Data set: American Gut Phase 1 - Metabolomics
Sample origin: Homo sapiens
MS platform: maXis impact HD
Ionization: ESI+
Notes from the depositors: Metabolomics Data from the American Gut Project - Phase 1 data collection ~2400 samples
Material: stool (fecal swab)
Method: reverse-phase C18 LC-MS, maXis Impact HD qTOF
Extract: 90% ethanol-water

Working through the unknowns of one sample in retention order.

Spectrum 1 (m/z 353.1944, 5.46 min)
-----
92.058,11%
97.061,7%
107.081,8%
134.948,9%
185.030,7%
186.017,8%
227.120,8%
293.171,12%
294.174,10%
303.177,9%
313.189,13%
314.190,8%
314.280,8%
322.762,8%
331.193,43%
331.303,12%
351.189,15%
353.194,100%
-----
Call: Ion formula probably C17H30NaO6+. This scan alone may not settle the call.

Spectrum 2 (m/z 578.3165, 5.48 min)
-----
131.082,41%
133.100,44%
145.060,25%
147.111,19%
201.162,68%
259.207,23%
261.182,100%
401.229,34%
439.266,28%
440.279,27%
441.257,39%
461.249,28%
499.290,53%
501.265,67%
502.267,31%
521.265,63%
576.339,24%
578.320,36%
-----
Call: Ion formula probably C27H48NO12+. This scan alone may not settle the call.

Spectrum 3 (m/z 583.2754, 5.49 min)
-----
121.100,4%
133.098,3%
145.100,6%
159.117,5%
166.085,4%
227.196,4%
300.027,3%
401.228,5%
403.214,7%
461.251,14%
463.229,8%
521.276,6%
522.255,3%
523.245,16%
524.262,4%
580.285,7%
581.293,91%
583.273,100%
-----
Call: Ion formula probably C27H44NaO12+. This scan alone may not settle the call.

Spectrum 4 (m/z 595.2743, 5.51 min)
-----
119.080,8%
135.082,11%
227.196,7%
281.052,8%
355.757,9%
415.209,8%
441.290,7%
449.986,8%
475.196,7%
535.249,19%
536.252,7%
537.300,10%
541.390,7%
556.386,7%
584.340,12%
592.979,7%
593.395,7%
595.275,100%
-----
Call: Ion formula probably C28H44NaO12+. This scan alone may not settle the call.

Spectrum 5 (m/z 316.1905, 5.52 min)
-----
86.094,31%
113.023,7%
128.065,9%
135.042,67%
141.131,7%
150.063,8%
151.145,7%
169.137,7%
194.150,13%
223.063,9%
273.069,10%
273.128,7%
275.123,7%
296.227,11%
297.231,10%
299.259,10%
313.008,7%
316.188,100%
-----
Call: Composition C19H26NO3+; not identified further. Much of the strong signal is not assigned to this ion.

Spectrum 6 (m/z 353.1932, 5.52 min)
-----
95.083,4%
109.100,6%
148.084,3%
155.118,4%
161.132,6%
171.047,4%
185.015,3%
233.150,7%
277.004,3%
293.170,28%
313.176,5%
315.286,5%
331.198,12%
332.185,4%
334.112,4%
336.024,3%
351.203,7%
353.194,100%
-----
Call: Ion formula probably C17H30NaO6+.

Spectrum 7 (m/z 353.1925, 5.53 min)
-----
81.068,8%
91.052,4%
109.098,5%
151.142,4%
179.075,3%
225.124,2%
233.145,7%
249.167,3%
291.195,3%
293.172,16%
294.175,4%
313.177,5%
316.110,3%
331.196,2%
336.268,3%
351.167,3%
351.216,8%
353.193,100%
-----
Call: Ion formula probably C17H30NaO6+.

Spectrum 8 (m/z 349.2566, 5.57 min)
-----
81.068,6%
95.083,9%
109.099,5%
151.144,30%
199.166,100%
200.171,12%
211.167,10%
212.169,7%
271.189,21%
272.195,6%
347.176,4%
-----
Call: Ion formula probably C18H37O6+. This scan alone may not settle the call. Much of the strong signal is not assigned to this ion.

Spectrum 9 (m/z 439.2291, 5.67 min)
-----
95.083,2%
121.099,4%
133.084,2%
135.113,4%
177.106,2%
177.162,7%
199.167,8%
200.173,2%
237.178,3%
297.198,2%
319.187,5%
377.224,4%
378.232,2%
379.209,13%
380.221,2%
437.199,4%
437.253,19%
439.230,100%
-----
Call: Ion formula probably C21H36NaO8+. This scan alone may not settle the call.

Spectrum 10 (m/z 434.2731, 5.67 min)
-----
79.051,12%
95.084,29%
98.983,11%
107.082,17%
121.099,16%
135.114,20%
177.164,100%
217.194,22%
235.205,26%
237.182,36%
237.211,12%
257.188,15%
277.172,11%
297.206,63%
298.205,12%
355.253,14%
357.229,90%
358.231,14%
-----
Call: Composition C21H40NO8+; not identified further. This scan alone may not settle the call.

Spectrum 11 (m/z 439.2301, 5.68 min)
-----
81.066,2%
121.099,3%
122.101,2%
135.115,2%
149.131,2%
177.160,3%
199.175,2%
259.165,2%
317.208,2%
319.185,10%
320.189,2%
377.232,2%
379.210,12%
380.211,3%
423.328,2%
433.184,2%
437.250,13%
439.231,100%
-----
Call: Ion formula probably C21H36NaO8+. This scan alone may not settle the call.

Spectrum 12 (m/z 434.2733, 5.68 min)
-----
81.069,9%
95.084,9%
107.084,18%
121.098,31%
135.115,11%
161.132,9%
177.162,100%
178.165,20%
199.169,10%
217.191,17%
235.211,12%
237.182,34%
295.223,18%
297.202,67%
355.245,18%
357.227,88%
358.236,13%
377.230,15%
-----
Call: Ion formula probably C21H40NO8+. This scan alone may not settle the call. Much of the strong signal is not assigned to this ion.

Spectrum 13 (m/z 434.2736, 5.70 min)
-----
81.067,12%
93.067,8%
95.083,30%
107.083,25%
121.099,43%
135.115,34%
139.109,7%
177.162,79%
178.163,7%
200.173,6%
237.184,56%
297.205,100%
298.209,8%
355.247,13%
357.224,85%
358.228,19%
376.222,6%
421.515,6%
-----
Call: Composition C21H40NO8+; not identified further. This scan alone may not settle the call.

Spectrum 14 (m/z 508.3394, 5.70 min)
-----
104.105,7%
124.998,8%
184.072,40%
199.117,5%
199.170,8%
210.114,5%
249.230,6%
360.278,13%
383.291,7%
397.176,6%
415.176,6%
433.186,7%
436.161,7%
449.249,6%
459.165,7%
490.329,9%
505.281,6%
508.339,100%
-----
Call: Tentatively the lipid LPC 17:1 (C25H50NO7P, [M+H]+).

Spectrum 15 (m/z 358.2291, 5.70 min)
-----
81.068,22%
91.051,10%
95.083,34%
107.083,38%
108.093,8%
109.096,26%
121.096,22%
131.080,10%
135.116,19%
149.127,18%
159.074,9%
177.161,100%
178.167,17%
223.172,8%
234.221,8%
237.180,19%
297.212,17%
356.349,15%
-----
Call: Ion formula probably C21H32N3S+. This scan alone may not settle the call. Much of the strong signal is not assigned to this ion.

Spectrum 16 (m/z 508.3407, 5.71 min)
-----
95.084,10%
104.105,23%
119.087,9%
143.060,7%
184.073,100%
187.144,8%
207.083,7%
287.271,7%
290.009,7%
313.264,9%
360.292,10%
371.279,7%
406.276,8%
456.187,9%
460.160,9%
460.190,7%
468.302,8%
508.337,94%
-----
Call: Tentatively the lipid LPC 17:1 (C25H50NO7P, [M+H]+). (p = 0.62).
Peaks:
508.337 precursor
184.073 C5H15NO4P+

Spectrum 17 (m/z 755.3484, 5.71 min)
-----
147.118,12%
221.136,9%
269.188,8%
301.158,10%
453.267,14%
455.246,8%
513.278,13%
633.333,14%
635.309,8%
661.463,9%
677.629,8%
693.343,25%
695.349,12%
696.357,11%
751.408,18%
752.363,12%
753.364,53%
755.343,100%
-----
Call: Ion formula probably C35H56NaO16+. Another ion of the same compound would help confirm this.

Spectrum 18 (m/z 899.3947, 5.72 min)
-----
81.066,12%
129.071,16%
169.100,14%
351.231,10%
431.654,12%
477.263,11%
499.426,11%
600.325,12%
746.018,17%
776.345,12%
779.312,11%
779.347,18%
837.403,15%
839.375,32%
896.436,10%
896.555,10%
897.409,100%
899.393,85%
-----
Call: Mass differences fit C2H4O2 to 839.375. By mass alone: 169.100 C13H13+. No confident formula. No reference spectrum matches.

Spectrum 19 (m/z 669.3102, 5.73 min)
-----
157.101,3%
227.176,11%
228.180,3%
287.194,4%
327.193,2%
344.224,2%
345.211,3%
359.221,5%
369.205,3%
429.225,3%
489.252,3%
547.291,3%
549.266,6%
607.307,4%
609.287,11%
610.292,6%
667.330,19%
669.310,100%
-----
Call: Ion formula probably C31H50NaO14+. (p = 0.71).
Peaks:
669.310 precursor
610.292 C29H47NaO12+•
609.287 C29H46NaO12+ loss of C2H4O2
607.307 C30H48NaO11+ loss of CH2O3
547.291 C30H43O9+
489.252 C20H41O13+
429.225 C23H34NaO6+
327.193 C19H28NaO3+
157.101 C12H13+

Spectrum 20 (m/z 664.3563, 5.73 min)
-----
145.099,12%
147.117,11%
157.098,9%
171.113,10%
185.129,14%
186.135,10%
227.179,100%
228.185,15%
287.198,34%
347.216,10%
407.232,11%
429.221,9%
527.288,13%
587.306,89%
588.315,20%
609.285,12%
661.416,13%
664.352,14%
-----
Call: Ion formula probably C31H54NO14+. Another ion of the same compound would help confirm this. (p = 0.70).
Peaks:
664.352 precursor
588.315 C29H48O12+•
587.306 C29H47O12+ loss of C2H7NO2
527.288 C30H41NO7+•
407.232 C22H33NO6+•
228.185 C17H24+•
227.179 C17H23+
147.117 C11H15+

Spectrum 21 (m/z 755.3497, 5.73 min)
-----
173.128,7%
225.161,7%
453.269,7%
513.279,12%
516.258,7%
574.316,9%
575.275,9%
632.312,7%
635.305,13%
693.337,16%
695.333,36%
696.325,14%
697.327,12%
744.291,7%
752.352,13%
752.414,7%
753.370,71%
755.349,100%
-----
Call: Ion formula probably C35H56NaO16+. Another ion of the same compound would help confirm this.

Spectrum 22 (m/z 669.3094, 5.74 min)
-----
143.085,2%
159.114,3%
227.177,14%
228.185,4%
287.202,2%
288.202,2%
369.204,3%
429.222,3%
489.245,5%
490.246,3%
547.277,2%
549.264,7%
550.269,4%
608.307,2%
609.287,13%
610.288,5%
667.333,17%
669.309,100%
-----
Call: Ion formula probably C31H50NaO14+. (p = 0.71).
Peaks:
669.309 precursor
609.287 C29H46NaO12+ loss of C2H4O2
549.264 C27H42NaO10+
489.245 C25H38NaO8+
429.222 C23H34NaO6+
369.204 C21H30NaO4+
143.085 C11H11+

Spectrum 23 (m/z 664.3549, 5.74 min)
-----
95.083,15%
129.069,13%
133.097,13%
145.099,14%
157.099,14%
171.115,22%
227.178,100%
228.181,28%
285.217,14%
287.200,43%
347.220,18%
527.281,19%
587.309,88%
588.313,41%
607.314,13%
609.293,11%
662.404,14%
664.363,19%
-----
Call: Ion formula probably C31H54NO14+. Another ion of the same compound would help confirm this.

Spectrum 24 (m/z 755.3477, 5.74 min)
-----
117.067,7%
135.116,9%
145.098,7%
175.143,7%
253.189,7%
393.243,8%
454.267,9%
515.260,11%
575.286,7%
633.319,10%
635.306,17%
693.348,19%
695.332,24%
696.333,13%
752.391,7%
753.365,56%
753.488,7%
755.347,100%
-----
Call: Ion formula probably C35H56NaO16+. Another ion of the same compound would help confirm this.

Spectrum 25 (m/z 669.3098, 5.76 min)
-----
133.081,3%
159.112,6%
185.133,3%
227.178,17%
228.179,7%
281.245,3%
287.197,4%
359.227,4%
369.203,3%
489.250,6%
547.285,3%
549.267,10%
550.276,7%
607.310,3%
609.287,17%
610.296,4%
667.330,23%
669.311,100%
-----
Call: Ion formula probably C31H50NaO14+. (p = 0.71).
Peaks:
669.311 precursor
609.287 C29H46NaO12+ loss of C2H4O2
607.310 C30H48NaO11+ loss of CH2O3
547.285 C28H44NaO9+
369.203 C21H30NaO4+
287.197 C17H28NaO2+
227.178 C17H23+
